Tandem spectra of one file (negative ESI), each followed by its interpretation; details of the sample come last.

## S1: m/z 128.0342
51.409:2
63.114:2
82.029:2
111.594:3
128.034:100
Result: Composition C5H6NO3-; not identified further. A better scan would help confirm this. Retention time: 9.4 min. CE 30.

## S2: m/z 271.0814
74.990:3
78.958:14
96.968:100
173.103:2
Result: Formula candidates: C6H16N4O6P- (score 0.22, explains 81%). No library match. Retention time: 9.4 min. CE 30.

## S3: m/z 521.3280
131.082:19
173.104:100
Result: No formula scored well. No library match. Retention time: 9.4 min. CE 30.

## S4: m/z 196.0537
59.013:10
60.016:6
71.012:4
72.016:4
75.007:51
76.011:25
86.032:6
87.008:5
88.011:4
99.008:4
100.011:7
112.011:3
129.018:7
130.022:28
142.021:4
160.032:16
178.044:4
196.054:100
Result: Composition C6H11O7-; not identified further. What was isolated is the M+1 isotope of that ion. Retention time: 9.4 min. CE 30.

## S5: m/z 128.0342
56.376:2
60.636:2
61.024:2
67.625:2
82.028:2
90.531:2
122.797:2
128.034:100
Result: Composition C5H6NO3-; not identified further. A better scan would help confirm this. Retention time: 9.4 min. CE 30.

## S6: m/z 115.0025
60.503:5
68.881:5
71.013:100 (C3H3O2- (loss of CO2))
115.003:8 (C4H3O4- (precursor))
Result: Likely formula C4H4O4 ([M-H]-, ion C4H3O4-). A better scan would help confirm this. Confidence 0.78. Retention time: 9.4 min. CE 30.
Ranked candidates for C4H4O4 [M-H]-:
  Fumaric acid, O=C(O)C=CC(=O)O (0.33)
  3-hydroxy-4-oxobut-2-enoic acid, O=CC(O)=CC(=O)O (0.03)
  something else (0.64)

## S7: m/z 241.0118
78.958:26 (O3P-)
96.968:11 (H2O4P-)
131.082:8
155.034:1
156.077:1
173.104:10
195.029:1
212.760:2
212.785:1
223.001:1
241.012:100 (C6H10O8P- (precursor))
Result: Likely formula C6H11O8P ([M-H]-, ion C6H10O8P-). Confidence 0.86. Retention time: 9.5 min. CE 30.
Ranked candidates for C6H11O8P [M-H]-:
  Inositol cyclic phosphate, O=P1(O)OC2C(O)C(O)C(O)C(O)C2O1 (0.13)
  O=C1COP(=O)(O)OCC(O)C(O)C1O (0.04)
  something else (0.83)

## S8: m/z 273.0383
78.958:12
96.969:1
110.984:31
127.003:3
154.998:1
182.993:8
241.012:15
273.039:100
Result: Mass differences fit C6H10O5 to 110.984. Small ions: 127.003 C5H3O4-. Formula candidates: C8H14ClO8- (score 0.41, explains 83%). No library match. Retention time: 9.5 min. CE 30.

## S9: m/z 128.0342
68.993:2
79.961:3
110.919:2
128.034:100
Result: Ion formula probably C5H6NO3-. A better scan would help confirm this. Retention time: 9.5 min. CE 30.

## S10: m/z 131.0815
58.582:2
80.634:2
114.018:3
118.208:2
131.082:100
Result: Ion formula probably C5H11N2O2-. A better scan would help confirm this. Retention time: 9.5 min. CE 30.

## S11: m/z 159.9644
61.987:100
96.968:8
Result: Reads as salt cluster ion (H3NO7P-). A better scan would help confirm this. Confidence 0.95. Retention time: 9.5 min. CE 30.

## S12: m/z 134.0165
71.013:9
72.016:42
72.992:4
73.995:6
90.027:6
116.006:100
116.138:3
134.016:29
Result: Mass differences fit H2O to 116.006. No formula scored well. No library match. Retention time: 9.5 min. CE 30.

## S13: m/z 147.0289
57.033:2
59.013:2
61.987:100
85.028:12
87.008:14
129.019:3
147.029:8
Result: Composition C5H7O5-; not identified further. Much of the strong signal is not assigned to this ion. The spectrum may be mixed. Retention time: 9.5 min. CE 30.

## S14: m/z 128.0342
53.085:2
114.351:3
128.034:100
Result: Ion formula probably C5H6NO3-. A better scan would help confirm this. Retention time: 9.5 min. CE 30.

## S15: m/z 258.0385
61.987:3
78.958:34 (O3P-)
171.006:100 (C3H8O6P- (loss of C3H5NO2))
258.039:14 (C6H13NO8P- (precursor))
Result: Tentatively glycero-3-phosphoserine, NC(COP(=O)(O)OCC(O)CO)C(=O)O (C6H14NO8P, [M-H]-). Class: Glycerophospholipids. Confidence 0.64. Retention time: 9.5 min. CE 30.
Ranked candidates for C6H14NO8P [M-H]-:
  glycero-3-phosphoserine, NC(COP(=O)(O)OCC(O)CO)C(=O)O (0.64)
  NC(COP(=O)(O)OC(CO)CO)C(=O)O (0.05)
  something else (0.31)

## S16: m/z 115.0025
51.634:3
54.684:3
61.629:3
71.013:100 (C3H3O2- (loss of CO2))
115.002:15 (C4H3O4- (precursor))
Result: Likely formula C4H4O4 ([M-H]-, ion C4H3O4-). A better scan would help confirm this. Confidence 0.71. Retention time: 9.6 min. CE 30.
Ranked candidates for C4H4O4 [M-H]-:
  Fumaric acid, O=C(O)C=CC(=O)O (0.27)
  something else (0.73)

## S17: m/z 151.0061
60.974:5 (CHOS- (loss of C3H6O3))
62.990:5 (CH3OS- (loss of C3H4O3))
63.961:50
71.013:5 (C3H3O2- (loss of CH4O2S))
72.988:4
72.992:25 (C2HO3- (loss of C2H6OS))
76.969:48 (CHO2S- (loss of C3H6O2))
79.956:61
87.008:37 (C3H3O3- (loss of CH4OS))
89.023:4
92.860:4
101.023:5 (C4H5O3- (loss of H2OS))
117.045:4
132.995:100 (C4H5O3S- (loss of H2O))
151.006:94 (C4H7O4S- (precursor))
Result: Ion formula probably C4H7O4S-. Confidence 0.86. Retention time: 9.6 min. CE 30.

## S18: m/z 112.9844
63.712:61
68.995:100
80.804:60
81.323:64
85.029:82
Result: Composition C2F3O2-; not identified further. A better scan would help confirm this. Much of the strong signal is not assigned to this ion. Retention time: 9.6 min. CE 30.

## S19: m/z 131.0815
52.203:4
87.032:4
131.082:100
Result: Composition C5H11N2O2-; not identified further. A better scan would help confirm this. Confidence 0.96. Retention time: 9.6 min. CE 30.

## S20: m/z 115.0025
66.417:6
71.013:100 (C3H3O2- (loss of CO2))
100.379:6
115.002:7 (C4H3O4- (precursor))
Result: Likely formula C4H4O4 ([M-H]-, ion C4H3O4-). A better scan would help confirm this. Confidence 0.76. Retention time: 9.6 min. CE 30.
Ranked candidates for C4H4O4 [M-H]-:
  Fumaric acid, O=C(O)C=CC(=O)O (0.34)
  something else (0.66)

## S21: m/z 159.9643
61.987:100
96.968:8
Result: Reads as salt cluster ion (H3NO7P-). A better scan would help confirm this. Confidence 0.95. Retention time: 9.6 min. CE 30.

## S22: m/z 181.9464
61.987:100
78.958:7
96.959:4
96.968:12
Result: Reads as inorganic or metal-containing ion. Confidence 0.80. Retention time: 9.6 min. CE 30.

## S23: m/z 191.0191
57.033:3
59.013:2
72.992:5 (C2HO3-)
73.028:4
85.028:28 (C4H5O2-)
87.008:25 (C3H3O3-)
111.008:100 (C5H3O3- (loss of CH4O4))
117.018:8 (C4H5O4- (loss of C2H2O3))
129.018:10 (C5H5O4- (loss of CH2O3))
154.998:9
173.008:13 (C6H5O6- (loss of H2O))
191.019:19 (C6H7O7- (precursor))
Result: Likely Citric acid, O=C(O)CC(O)(CC(=O)O)C(=O)O or a close isomer (C6H8O7, [M-H]-). Class: Carboxylic acids and derivatives. Confidence 0.82. Retention time: 9.6 min. CE 30.
Ranked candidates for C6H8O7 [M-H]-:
  Citric acid, O=C(O)CC(O)(CC(=O)O)C(=O)O (0.46)
  something else (0.54)

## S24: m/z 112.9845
67.237:62
68.995:100 (CF3- (loss of CO2))
Result: Likely formula C2HF3O2 ([M-H]-, ion C2F3O2-). A better scan would help confirm this. Confidence 0.91. Retention time: 9.7 min. CE 30.
Ranked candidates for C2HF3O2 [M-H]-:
  Trifluoroacetic acid, O=C(O)C(F)(F)F (0.27)
  2,2-difluoro-2-hydroxyacetyl fluoride, O=C(F)C(O)(F)F (0.05)
  something else (0.68)

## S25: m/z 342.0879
68.043:3
134.046:100 (C5H4N5-)
184.835:3
296.082:4 (C11H14N5O3S- (loss of CH2O2))
Result: Ion formula probably C12H16N5O5S-. Confidence 0.77. Retention time: 9.7 min. CE 30.

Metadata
Species: Arabidopsis thaliana
Mass spectrometer: Thermo Q Exactive HF hybrid Orbitrap
Sample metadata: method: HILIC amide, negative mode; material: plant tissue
Title: Arabidopsis Nit1 knockout metabolomics
Accession: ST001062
